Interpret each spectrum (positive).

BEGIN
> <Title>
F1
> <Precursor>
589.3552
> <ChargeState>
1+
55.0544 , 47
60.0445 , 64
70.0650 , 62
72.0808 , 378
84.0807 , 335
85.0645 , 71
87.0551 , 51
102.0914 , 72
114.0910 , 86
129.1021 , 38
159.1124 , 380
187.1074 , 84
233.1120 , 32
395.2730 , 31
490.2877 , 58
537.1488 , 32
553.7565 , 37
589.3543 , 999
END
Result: By mass alone: 129.1021 C6H13N2O+, 102.0914 C5H12NO+, 87.0551 C3H7N2O+, 84.0807 C5H10N+, 72.0808 C4H10N+, 70.0650 C4H8N+, 60.0445 C2H6NO+, 55.0544 C4H7+. Often a marker: 84.0807 (lysine or pipecolate immonium), 70.0650 (proline immonium); isomers are possible. Formula candidates: C26H49N6O9+ (90% of fragment height). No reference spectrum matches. Elutes at 159 s.

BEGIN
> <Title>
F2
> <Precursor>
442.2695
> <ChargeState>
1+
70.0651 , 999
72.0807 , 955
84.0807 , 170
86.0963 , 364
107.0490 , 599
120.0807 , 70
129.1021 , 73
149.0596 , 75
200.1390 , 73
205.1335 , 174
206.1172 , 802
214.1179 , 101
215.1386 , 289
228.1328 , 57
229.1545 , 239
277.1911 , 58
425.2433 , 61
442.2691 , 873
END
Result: C25H36N3O4+; most likely C25H35N3O4 as [M+H]+. No structure assigned. A better scan would help confirm this. Elutes at 232 s.
Fragment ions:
- 70.0651 C4H8N+
- 72.0807 C4H10N+
- 84.0807 C5H10N+
- 86.0963 C5H12N+
- 107.0490 C7H7O+
- 120.0807 C8H10N+
- 129.1021 C6H13N2O+
- 149.0596 C9H9O2+
- 200.1390 C9H18N3O2+
- 205.1335 C12H17N2O+
- 206.1172 C12H16NO2+
- 214.1179 C9H16N3O3+
- 215.1386 C10H19N2O3+
- 229.1545 C11H21N2O3+
- 277.1911 C16H25N2O2+
- 425.2433 C25H33N2O4+ (loss of NH3)
- 442.2691 C25H36N3O4+ precursor
Possible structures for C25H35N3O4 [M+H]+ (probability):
- NCCCCN(CCCNC(=O)CCc1ccc(O)cc1)C(=O)CCc1ccc(O)cc1 (in silico) 13%
- O=C(CCc1ccc(O)cc1)NCCCCNCCCNC(=O)CCc1ccc(O)cc1 (in silico) 3%
- none of these 84%

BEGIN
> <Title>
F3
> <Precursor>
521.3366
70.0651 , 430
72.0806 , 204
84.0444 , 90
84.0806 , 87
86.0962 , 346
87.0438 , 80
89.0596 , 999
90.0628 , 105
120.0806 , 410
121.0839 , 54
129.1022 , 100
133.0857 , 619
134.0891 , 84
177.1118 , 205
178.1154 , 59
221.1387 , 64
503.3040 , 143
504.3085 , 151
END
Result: Tentative composition C22H50NO12+. Likely class: Organooxygen compounds. What was isolated is the M+1 isotope of that ion. Elutes at 251 s.

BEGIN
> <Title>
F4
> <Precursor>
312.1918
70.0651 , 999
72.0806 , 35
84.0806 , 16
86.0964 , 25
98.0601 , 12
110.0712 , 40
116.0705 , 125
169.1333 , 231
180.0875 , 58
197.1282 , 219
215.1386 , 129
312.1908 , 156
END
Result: Tentatively Pro-Val-Pro, CC(C)C(NC(=O)C1CCCN1)C(=O)N1CCCC1C(=O)O or a related isomer (C15H25N3O4, [M+H]+). Elutes at 179 s.
Fragment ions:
- 70.0651 C4H8N+
- 116.0705 C5H10NO2+
- 169.1333 C9H17N2O+
- 197.1282 C10H17N2O2+
- 215.1386 C10H19N2O3+ (loss of C5H7NO)
- 312.1908 C15H26N3O4+ precursor
Possible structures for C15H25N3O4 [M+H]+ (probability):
- Pro-Val-Pro, CC(C)C(NC(=O)C1CCCN1)C(=O)N1CCCC1C(=O)O 63%
- Val-pro-pro, CC(C)C(N)C(=O)N1CCCC1C(=O)N1CCCC1C(=O)O 6%
- none of these 31%

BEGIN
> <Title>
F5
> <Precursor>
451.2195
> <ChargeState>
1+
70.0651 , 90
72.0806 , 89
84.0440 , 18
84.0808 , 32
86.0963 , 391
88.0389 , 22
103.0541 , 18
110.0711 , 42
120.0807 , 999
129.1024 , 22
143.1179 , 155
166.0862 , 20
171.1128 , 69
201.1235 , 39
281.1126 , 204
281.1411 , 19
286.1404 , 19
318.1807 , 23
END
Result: C21H31N4O7+; most likely C21H30N4O7 as [M+H]+. No structure assigned. Likely class: Polypeptides. A better scan would help confirm this. Elutes at 249 s.
Fragment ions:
- 70.0651 C4H8N+
- 72.0806 C4H10N+
- 86.0963 C5H12N+
- 110.0711 C5H8N3+
- 120.0807 C8H10N+
- 143.1179 C7H15N2O+
- 171.1128 C8H15N2O2+
- 281.1126 C13H17N2O5+
Possible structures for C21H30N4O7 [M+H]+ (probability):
- CCC(C)C(NC(=O)C(CC(=O)O)NC(=O)CNC(=O)C(N)Cc1ccccc1)C(=O)O (in silico) 9%
- CC(C)CC(NC(=O)C(CC(=O)O)NC(=O)CNC(=O)C(N)Cc1ccccc1)C(=O)O (in silico) 3%
- none of these 88%

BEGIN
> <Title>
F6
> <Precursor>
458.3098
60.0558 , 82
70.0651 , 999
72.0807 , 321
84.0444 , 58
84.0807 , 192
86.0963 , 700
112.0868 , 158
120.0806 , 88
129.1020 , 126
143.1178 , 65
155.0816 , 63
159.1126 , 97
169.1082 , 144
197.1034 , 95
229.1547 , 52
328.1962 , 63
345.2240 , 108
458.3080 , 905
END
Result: Tentative composition C20H40N7O5+. Elutes at 223 s.
Fragment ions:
- 70.0651 C4H8N+
- 72.0807 C4H10N+
- 84.0444 C4H6NO+
- 84.0807 C5H10N+
- 86.0963 C5H12N+
- 112.0868 C5H10N3+
- 120.0806 C8H10N+
- 129.1020 C6H13N2O+
- 143.1178 C7H15N2O+
- 155.0816 C7H11N2O2+
- 159.1126 C7H15N2O2+
- 169.1082 C7H13N4O+
- 197.1034 C8H13N4O2+
- 229.1547 C11H21N2O3+
- 328.1962 C14H26N5O4+
- 345.2240 C14H29N6O4+
- 458.3080 C20H40N7O5+ precursor

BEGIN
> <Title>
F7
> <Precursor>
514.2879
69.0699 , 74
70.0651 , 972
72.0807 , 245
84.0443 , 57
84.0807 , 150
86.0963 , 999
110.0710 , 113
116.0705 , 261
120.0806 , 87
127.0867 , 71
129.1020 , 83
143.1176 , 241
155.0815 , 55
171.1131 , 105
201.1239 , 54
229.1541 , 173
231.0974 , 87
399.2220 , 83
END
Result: Tentative composition C23H40N5O8+. Elutes at 239 s.
Fragment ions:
- 69.0699 C5H9+
- 70.0651 C4H8N+
- 72.0807 C4H10N+
- 84.0443 C4H6NO+
- 84.0807 C5H10N+
- 86.0963 C5H12N+
- 110.0710 C5H8N3+
- 116.0705 C5H10NO2+
- 120.0806 C8H10N+
- 127.0867 C6H11N2O+
- 129.1020 C6H13N2O+
- 143.1176 C7H15N2O+
- 155.0815 C7H11N2O2+
- 171.1131 C8H15N2O2+
- 201.1239 C9H17N2O3+
- 229.1541 C11H21N2O3+
- 231.0974 C9H15N2O5+
- 399.2220 C18H31N4O6+

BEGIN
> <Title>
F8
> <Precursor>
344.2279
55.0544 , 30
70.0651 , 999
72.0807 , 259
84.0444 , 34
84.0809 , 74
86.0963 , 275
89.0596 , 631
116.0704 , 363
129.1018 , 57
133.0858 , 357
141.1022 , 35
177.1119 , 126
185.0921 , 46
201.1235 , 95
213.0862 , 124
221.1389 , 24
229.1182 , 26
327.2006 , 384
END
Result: Tentative composition C14H34NO8+. Elutes at 222 s.
Fragment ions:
- 89.0596 C4H9O2+
- 133.0858 C6H13O3+
- 177.1119 C8H17O4+
- 327.2006 C14H31O8+ (loss of NH3)

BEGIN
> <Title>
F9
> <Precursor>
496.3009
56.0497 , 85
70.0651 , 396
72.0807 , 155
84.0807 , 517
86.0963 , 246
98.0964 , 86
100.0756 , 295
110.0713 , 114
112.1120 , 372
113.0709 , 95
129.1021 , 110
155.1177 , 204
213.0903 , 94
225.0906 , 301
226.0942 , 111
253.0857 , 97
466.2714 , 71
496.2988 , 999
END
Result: Tentative composition C28H39N4O4+. What was isolated is the M+1 isotope of that ion. Elutes at 223 s.

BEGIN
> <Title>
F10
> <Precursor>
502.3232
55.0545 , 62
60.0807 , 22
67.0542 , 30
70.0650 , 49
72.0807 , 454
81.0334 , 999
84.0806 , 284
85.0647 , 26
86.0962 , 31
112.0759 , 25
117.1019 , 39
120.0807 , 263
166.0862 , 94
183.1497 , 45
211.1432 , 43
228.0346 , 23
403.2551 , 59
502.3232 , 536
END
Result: By mass alone: 120.0807 C8H10N+, 84.0806 C5H10N+, 81.0334 C5H5O+, 72.0807 C4H10N+, 55.0545 C4H7+. Often a marker: 120.0807 (phenylalanine immonium), 84.0806 (lysine or pipecolate immonium); isomers are possible. No confident formula. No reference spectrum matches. Elutes at 91 s.

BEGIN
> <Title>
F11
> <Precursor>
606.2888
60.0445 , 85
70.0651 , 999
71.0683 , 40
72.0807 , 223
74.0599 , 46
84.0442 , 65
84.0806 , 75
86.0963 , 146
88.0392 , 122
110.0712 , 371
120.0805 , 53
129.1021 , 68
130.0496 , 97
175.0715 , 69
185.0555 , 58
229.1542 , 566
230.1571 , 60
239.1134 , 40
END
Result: By mass alone: 130.0496 C5H8NO3+, 129.1021 C6H13N2O+, 120.0805 C8H10N+, 110.0712 C5H8N3+, 88.0392 C3H6NO2+, 86.0963 C5H12N+, 84.0806 C5H10N+, 84.0442 C4H6NO+, 72.0807 C4H10N+, 70.0651 C4H8N+, 60.0445 C2H6NO+. Often a marker: 110.0712 (histidine immonium), 70.0651 (proline immonium); isomers are possible. No confident formula. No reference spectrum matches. Elutes at 233 s.

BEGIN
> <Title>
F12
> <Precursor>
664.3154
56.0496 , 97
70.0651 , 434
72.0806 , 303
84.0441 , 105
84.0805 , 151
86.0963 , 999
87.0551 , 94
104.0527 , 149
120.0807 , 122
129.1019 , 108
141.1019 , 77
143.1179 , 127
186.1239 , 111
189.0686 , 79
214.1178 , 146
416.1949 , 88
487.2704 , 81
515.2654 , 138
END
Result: C27H50N7O8S2+; most likely C27H49N7O8S2 as [M+H]+. No structure assigned. Elutes at 258 s.
Fragment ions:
- 56.0496 C3H6N+
- 70.0651 C4H8N+
- 72.0806 C4H10N+
- 84.0441 C4H6NO+
- 84.0805 C5H10N+
- 86.0963 C5H12N+
- 87.0551 C3H7N2O+
- 104.0527 C4H10NS+
- 120.0807 C8H10N+
- 129.1019 C6H13N2O+
- 141.1019 C7H13N2O+
- 143.1179 C7H15N2O+
- 186.1239 C8H16N3O2+
- 189.0686 C7H13N2O2S+
- 214.1178 C9H16N3O3+
- 416.1949 C17H30N5O5S+
Possible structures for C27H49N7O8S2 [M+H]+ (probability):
- CCC(C)C(NC(=O)CNC(=O)C(N)CCSC)C(=O)NC(CC(N)=O)C(=O)NC(C(=O)NC(CCSC)C(=O)O)C(C)C (in silico) 12%
- none of these 88%

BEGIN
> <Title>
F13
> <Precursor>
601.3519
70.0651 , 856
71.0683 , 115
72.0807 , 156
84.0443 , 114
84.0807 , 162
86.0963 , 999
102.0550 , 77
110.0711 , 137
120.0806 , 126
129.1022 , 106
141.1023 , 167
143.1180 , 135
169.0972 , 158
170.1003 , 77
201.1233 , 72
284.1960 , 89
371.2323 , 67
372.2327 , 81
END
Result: By mass alone: 169.0972 C8H13N2O2+, 143.1180 C7H15N2O+, 141.1023 C7H13N2O+, 129.1022 C6H13N2O+, 120.0806 C8H10N+, 110.0711 C5H8N3+, 102.0550 C4H8NO2+, 86.0963 C5H12N+, 84.0807 C5H10N+, 84.0443 C4H6NO+, 72.0807 C4H10N+, 70.0651 C4H8N+. Often a marker: 86.0963 (leucine or isoleucine immonium), 84.0807 (lysine or pipecolate immonium), 70.0651 (proline immonium); isomers are possible. No confident formula. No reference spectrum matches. Elutes at 255 s.

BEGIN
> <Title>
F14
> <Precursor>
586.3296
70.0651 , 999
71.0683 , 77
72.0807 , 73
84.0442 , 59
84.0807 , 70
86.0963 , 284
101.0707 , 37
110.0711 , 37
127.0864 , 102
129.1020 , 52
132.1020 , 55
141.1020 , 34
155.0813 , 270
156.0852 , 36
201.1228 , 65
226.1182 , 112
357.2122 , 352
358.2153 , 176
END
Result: Tentative composition C26H45N6O9+. What was isolated is the M+1 isotope of that ion. Elutes at 252 s.

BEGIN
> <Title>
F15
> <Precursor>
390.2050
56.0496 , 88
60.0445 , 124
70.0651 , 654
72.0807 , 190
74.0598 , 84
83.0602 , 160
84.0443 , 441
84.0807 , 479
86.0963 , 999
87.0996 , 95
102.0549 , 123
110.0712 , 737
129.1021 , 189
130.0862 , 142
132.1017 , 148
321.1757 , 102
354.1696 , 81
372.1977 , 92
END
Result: Tentative composition C16H29N4O7+. What was isolated is the M+1 isotope of that ion. Elutes at 184 s.

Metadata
Sample origin: Mus musculus
MS platform: Q Exactive
Project: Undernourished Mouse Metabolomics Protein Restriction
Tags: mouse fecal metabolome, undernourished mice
